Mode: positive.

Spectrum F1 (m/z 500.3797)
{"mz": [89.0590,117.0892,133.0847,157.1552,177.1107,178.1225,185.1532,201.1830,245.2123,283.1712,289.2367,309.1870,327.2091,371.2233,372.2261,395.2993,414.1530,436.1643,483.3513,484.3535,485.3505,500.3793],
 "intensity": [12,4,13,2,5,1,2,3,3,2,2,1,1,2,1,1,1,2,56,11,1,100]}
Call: Mass differences fit NH3 to 483.3513. By mass alone: 133.0847 C6H13O3+, 89.0590 C4H9O2+. Observed at 430 s.

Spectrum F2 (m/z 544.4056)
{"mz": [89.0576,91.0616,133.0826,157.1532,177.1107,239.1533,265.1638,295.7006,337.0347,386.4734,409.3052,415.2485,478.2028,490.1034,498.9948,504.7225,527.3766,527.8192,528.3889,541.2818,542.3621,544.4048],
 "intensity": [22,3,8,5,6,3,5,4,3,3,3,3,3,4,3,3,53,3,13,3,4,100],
 "label": ["","","","","","","C12H25O6+","","","","","","","","","","C26H55O10+","","","","","C26H58NO10+ precursor"]}
Call: Best ion formula, uncertain: C26H58NO10+. This spectrum alone may not be enough to confirm it. (p = 0.62). Observed at 431 s.

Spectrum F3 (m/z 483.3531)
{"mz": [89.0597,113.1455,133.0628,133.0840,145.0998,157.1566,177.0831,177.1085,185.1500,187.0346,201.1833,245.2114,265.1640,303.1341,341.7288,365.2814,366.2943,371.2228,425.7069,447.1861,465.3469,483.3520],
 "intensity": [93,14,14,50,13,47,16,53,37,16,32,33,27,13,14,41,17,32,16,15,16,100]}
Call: Best ion formula, uncertain: C24H51O9+. A better scan would help confirm this. Some main peaks are unassigned, so the spectrum may be mixed. Observed at 431 s.

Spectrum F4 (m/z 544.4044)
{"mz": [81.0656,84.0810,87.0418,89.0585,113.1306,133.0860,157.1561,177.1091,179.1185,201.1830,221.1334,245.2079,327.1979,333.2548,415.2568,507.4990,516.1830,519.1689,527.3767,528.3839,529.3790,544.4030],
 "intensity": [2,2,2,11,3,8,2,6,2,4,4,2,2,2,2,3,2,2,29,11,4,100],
 "label": ["","","","C4H9O2+","","","","","","C12H25O2+","","","C14H31O8+","","","","","","C26H55O10+","","","C26H58NO10+ precursor"]}
Call: Best ion formula, uncertain: C26H58NO10+. (p = 0.57). Observed at 432 s.

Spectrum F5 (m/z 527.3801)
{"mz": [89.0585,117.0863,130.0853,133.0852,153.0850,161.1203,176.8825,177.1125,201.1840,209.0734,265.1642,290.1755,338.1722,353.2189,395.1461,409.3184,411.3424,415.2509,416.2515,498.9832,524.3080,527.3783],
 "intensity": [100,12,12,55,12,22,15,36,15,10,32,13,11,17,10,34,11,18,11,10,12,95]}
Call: By mass alone: 133.0852 C6H13O3+, 130.0853 C6H12NO2+, 89.0585 C4H9O2+. Observed at 432 s.

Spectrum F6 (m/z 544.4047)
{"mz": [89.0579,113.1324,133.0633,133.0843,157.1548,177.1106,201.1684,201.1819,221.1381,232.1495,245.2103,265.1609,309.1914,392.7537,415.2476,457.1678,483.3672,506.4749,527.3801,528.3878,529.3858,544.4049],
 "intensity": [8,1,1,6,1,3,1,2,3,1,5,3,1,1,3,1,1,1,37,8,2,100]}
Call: Best ion formula, uncertain: C26H58NO10+. This spectrum alone may not be enough to confirm it. Observed at 433 s.

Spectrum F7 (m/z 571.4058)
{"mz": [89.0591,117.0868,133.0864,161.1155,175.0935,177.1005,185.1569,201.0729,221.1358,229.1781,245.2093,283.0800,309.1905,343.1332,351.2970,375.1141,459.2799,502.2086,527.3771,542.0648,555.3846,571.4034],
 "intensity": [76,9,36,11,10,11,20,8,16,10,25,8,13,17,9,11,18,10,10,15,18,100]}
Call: By mass alone: 89.0591 C4H9O2+. Observed at 433 s.

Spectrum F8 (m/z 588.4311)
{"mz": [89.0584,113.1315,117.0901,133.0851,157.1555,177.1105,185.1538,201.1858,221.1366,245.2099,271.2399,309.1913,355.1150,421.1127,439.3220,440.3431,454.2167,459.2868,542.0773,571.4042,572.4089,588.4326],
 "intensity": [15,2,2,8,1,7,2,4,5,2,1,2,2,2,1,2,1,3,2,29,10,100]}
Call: By mass alone: 133.0851 C6H13O3+, 117.0901 C6H13O2+, 113.1315 C8H17+, 89.0584 C4H9O2+. Observed at 434 s.

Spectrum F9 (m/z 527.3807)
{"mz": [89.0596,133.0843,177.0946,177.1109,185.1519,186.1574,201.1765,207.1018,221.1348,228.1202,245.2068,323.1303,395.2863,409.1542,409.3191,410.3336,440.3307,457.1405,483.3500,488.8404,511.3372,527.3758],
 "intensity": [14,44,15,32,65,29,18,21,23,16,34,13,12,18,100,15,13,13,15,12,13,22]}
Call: By mass alone: 89.0596 C4H9O2+. Observed at 434 s.

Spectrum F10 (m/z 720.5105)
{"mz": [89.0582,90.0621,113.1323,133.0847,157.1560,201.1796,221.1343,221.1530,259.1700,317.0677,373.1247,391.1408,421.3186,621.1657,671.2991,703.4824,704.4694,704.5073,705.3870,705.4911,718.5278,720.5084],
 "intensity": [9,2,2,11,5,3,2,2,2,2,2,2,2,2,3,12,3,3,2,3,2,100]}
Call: Mass differences fit NH3 to 703.4824. By mass alone: 113.1323 C8H17+. Observed at 439 s.

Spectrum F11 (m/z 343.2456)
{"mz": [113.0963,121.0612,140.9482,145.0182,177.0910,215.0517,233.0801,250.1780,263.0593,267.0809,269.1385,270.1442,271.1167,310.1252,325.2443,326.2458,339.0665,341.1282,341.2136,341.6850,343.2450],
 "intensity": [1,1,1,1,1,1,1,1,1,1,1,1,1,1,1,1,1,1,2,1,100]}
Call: Composition C17H36NaO5+; not identified further. Another ion of the same compound would help confirm this. Observed at 441 s.

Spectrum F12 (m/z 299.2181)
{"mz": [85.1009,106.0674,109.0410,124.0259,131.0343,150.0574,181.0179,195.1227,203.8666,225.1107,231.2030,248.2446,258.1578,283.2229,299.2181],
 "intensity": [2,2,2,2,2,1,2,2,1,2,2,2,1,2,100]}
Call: Best ion formula, uncertain: C15H32NaO4+. Another ion of the same compound would help confirm this. Observed at 441 s.

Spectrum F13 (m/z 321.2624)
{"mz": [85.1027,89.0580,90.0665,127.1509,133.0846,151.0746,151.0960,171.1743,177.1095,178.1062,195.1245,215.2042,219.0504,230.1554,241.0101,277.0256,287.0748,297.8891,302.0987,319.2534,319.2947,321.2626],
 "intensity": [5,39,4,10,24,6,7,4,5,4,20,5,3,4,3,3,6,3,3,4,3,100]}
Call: Composition C17H37O5+; not identified further. A better scan would help confirm this. Observed at 442 s.

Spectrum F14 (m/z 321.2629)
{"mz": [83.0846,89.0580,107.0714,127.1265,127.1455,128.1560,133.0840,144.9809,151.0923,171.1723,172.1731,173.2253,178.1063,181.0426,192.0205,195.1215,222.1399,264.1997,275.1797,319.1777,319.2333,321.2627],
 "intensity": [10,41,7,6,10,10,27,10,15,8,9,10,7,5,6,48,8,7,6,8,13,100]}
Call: Ion C17H37O5+, likely [M+H]+ of C17H36O5; structure open. Observed at 443 s.

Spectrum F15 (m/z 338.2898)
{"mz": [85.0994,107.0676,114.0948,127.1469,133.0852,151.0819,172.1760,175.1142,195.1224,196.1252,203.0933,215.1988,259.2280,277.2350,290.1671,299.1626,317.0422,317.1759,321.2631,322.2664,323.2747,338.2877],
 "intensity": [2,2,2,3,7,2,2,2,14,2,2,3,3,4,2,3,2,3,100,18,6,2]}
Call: Best ion formula, uncertain: C17H40NO5+. Another ion of the same compound would help confirm this. Observed at 443 s.

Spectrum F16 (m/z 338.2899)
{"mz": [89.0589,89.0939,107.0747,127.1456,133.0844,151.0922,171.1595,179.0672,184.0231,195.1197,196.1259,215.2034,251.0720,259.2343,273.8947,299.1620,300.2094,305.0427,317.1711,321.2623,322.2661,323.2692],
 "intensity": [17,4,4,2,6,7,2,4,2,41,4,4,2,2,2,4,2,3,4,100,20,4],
 "label": ["","","","","","","","","","","","","","","","","","","","C17H37O5+","",""]}
Call: Best ion formula, uncertain: C17H40NO5+. Another ion of the same compound would help confirm this. (p = 0.74). Observed at 444 s.

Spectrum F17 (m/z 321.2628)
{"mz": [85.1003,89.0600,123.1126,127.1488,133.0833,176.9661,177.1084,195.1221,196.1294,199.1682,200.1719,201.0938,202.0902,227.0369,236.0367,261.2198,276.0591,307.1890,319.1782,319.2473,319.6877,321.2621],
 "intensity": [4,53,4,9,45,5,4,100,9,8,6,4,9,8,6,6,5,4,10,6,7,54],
 "label": ["C6H13+","","","","","","","C8H19O5+","","","","","","","","","","","","","","C17H37O5+ precursor"]}
Call: Ion C17H37O5+, likely [M+H]+ of C17H36O5; structure open. Class: Organooxygen compounds. A better scan would help confirm this. (p = 0.88). Observed at 444 s.
Chance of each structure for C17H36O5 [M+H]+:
  2-[2-[2-(2-nonoxyethoxy)ethoxy]ethoxy]ethanol, CCCCCCCCCOCCOCCOCCOCCO 0.37
  2-[2-[2-[2-(3-methyloctoxy)ethoxy]ethoxy]ethoxy]ethanol, CCCCCC(C)CCOCCOCCOCCOCCO 0.05
  2-[2-[2-(2-nonan-5-yloxyethoxy)ethoxy]ethoxy]ethanol, CCCCC(CCCC)OCCOCCOCCOCCO 0.04
  2-[2-[2-[2-(2-methyloctoxy)ethoxy]ethoxy]ethoxy]ethanol, CCCCCCC(C)COCCOCCOCCOCCO 0.04
  2-[2-[2-(2-nonan-4-yloxyethoxy)ethoxy]ethoxy]ethanol, CCCCCC(CCC)OCCOCCOCCOCCO 0.03
  not listed 0.47

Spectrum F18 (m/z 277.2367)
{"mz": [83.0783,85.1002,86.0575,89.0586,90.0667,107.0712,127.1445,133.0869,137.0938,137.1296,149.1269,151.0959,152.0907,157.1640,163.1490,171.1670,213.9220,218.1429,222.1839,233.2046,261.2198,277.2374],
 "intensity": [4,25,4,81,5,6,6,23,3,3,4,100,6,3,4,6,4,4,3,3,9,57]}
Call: Candidate ion formulas, none certain: C15H33O4+ 0.58. The first would be C15H32O4 as [M+H]+. If C15H33O4+: assigned ions: 151.0959 C6H15O4+, 85.1002 C6H13+. Observed at 445 s.

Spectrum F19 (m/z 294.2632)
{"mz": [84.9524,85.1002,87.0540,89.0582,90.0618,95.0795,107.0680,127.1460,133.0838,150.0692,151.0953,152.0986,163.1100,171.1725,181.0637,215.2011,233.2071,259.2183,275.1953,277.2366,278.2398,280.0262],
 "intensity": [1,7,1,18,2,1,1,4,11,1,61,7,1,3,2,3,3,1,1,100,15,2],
 "label": ["","C6H13+","","","","","","","","","C6H15O4+","","","","","","","","","C15H33O4+","",""]}
Call: Best ion formula, uncertain: C15H36NO4+. Another ion of the same compound would help confirm this. (p = 0.74). Observed at 445 s.

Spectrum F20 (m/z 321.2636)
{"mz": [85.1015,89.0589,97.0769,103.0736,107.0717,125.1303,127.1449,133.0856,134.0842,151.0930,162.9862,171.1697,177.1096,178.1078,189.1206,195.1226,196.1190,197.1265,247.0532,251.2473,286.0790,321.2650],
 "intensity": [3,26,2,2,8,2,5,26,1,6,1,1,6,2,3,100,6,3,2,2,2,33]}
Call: Composition C17H37O5+; not identified further. A better scan would help confirm this. Observed at 445 s.

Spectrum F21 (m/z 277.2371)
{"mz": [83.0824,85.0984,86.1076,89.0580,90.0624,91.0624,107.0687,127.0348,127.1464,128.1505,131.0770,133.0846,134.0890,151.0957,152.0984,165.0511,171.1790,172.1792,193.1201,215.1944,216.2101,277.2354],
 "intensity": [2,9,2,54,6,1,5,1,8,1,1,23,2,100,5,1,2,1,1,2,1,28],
 "label": ["","","","","","","C4H11O3+","","C9H19+","","","","","C6H15O4+","","","","","","","","C15H33O4+ precursor"]}
Call: Ion C15H33O4+, likely [M+H]+ of C15H32O4; structure open. A better scan would help confirm this. (p = 0.76). Observed at 446 s.
Chance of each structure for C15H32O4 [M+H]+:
  2-[2-(2-nonoxyethoxy)ethoxy]ethanol, CCCCCCCCCOCCOCCOCCO 0.36
  not listed 0.64

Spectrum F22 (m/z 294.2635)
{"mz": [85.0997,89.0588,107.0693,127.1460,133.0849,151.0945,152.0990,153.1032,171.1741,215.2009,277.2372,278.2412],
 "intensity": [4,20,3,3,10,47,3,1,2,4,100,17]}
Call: Best ion formula, uncertain: C15H36NO4+. Another ion of the same compound would help confirm this. Observed at 446 s.

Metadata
Acquired on: maXis
Study design: Standards and controls accompanying a study of the metabolome of Belizean sediment. The runs include pure compound standards, a resin blank and sediment extracts made with different solvents.
Run type: blank
Method: maXis
Data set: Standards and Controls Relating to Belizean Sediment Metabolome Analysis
